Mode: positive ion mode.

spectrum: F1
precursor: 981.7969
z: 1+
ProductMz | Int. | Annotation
963.5438 | 5 | 
753.9410 | 4 | 
355.0922 | 5 | 
184.0736 | 20 | 
102.1282 | 100 | C6H16N+
95.0861 | 14 | C7H11+
91.9365 | 10 | 
85.1019 | 4 | C6H13+
$$$$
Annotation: Best ion formula, uncertain: C57H110N2O8P+. Elutes at 12.6 min.

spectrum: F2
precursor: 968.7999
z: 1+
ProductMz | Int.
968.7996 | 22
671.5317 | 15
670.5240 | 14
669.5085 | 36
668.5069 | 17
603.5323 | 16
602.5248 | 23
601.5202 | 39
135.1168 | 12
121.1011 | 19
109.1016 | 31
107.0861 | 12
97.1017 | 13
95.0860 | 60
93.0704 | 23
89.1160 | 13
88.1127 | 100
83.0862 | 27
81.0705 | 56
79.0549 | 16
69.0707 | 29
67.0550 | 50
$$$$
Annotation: By mass alone: 135.1168 C10H15+, 109.1016 C8H13+, 107.0861 C8H11+, 97.1017 C7H13+, 95.0860 C7H11+, 93.0704 C7H9+, 88.1127 C5H14N+, 83.0862 C6H11+, 81.0705 C6H9+, 79.0549 C6H7+, 69.0707 C5H9+, 67.0550 C5H7+. No formula scored well. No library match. Elutes at 12.6 min.

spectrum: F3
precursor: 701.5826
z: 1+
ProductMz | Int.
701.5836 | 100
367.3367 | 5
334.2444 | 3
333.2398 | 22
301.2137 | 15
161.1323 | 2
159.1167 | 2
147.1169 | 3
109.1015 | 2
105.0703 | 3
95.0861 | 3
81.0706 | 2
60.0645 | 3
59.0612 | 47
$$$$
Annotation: Ion C46H78NaO3+, likely [M+Na]+ of C46H78O3; structure open. Elutes at 12.6 min.

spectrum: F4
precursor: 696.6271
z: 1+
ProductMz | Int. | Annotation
370.3549 | 16 | 
369.3515 | 100 | C27H45+
367.3361 | 14 | C27H43+
243.2105 | 5 | C18H27+
175.1480 | 9 | C13H19+
161.1325 | 18 | C12H17+
149.1326 | 9 | C11H17+
147.1168 | 24 | C11H15+
135.1170 | 15 | C10H15+
133.1014 | 8 | C10H13+
123.1170 | 7 | C9H15+
121.1013 | 8 | C9H13+
109.1016 | 17 | C8H13+
107.0859 | 7 | C8H11+
105.0704 | 6 | C8H9+
97.1017 | 6 | C7H13+
95.0860 | 17 | C7H11+
83.0862 | 8 | C6H11+
81.0705 | 15 | C6H9+
71.0863 | 6 | C5H11+
69.0706 | 7 | C5H9+
67.0549 | 6 | C5H7+
$$$$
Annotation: Ion C46H82NO3+, likely [M+NH4]+ of C46H78O3; structure open. Elutes at 12.6 min.

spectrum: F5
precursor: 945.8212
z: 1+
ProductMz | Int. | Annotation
910.7559 | 44 | 
909.7510 | 100 | 
653.5116 | 22 | C37H69N2O7+
629.5117 | 10 | 
627.4973 | 8 | C35H67N2O7+
577.5156 | 8 | C32H69N2O6+
576.5050 | 11 | C36H66NO4+
575.5003 | 15 | C32H67N2O6+
335.2557 | 8 | C16H35N2O5+
333.2411 | 9 | 
121.1016 | 9 | C9H13+
109.1016 | 18 | C8H13+
107.0860 | 9 | C8H11+
97.1017 | 8 | C7H13+
95.0860 | 36 | C7H11+
93.0703 | 11 | C7H9+
83.0862 | 15 | C6H11+
81.0705 | 38 | C6H9+
79.0548 | 11 | C6H7+
71.0863 | 15 | C5H11+
69.0706 | 15 | C5H9+
67.0550 | 29 | C5H7+
$$$$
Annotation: Best ion formula, uncertain: C58H109N2O7+. This ion alone may not settle the call. Elutes at 12.6 min.

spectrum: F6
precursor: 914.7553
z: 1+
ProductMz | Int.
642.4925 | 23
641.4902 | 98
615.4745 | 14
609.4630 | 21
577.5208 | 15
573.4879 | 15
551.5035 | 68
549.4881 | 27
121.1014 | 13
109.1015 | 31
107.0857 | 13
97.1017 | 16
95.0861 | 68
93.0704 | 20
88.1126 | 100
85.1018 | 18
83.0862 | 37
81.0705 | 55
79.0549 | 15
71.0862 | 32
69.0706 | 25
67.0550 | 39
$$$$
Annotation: By mass alone: 121.1014 C9H13+, 109.1015 C8H13+, 107.0857 C8H11+, 97.1017 C7H13+, 95.0861 C7H11+, 93.0704 C7H9+, 88.1126 C5H14N+, 85.1018 C6H13+, 83.0862 C6H11+, 81.0705 C6H9+, 79.0549 C6H7+, 71.0862 C5H11+, 69.0706 C5H9+, 67.0550 C5H7+. No formula scored well. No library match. Elutes at 12.6 min.

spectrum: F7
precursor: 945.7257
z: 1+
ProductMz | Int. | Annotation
945.7275 | 100 | C59H102KO6+ precursor
910.7540 | 23 | 
909.7509 | 52 | 
653.5107 | 11 | 
629.5113 | 5 | 
627.4931 | 4 | 
577.5164 | 6 | 
576.5071 | 4 | 
575.5035 | 6 | C37H67O4+
335.2562 | 5 | 
121.1014 | 4 | C9H13+
109.1015 | 8 | C8H13+
107.0860 | 5 | C8H11+
97.1016 | 5 | C7H13+
95.0860 | 20 | C7H11+
93.0704 | 7 | C7H9+
83.0861 | 8 | C6H11+
81.0705 | 19 | C6H9+
79.0550 | 5 | C6H7+
71.0863 | 6 | C5H11+
69.0706 | 8 | C5H9+
67.0550 | 14 | C5H7+
$$$$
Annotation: Best ion formula, uncertain: C59H102KO6+. This ion alone may not settle the call. Elutes at 12.6 min.

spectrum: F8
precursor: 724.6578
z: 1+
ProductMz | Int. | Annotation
687.5663 | 6 | 
370.3552 | 18 | 
369.3515 | 100 | C27H45+
367.3357 | 5 | C27H43+
243.2104 | 5 | C18H27+
175.1486 | 7 | C13H19+
161.1326 | 14 | C12H17+
149.1325 | 5 | C11H17+
147.1168 | 16 | C11H15+
135.1171 | 12 | C10H15+
121.1015 | 6 | C9H13+
119.0858 | 4 | C9H11+
109.1015 | 11 | C8H13+
107.0860 | 4 | C8H11+
95.0859 | 11 | C7H11+
83.0862 | 5 | C6H11+
81.0704 | 6 | C6H9+
69.0706 | 5 | C5H9+
59.0612 | 70 | 
$$$$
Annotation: Tentatively the lipid CE 21:2;O (C48H82O3, [M+NH4]+). Elutes at 12.6 min.

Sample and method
Source: Homo sapiens
Material: plasma
Extract: chloroform/methanol (2:1)
Dataset: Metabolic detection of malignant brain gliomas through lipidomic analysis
Tags: Malignant brain gliomas, Lipidomics
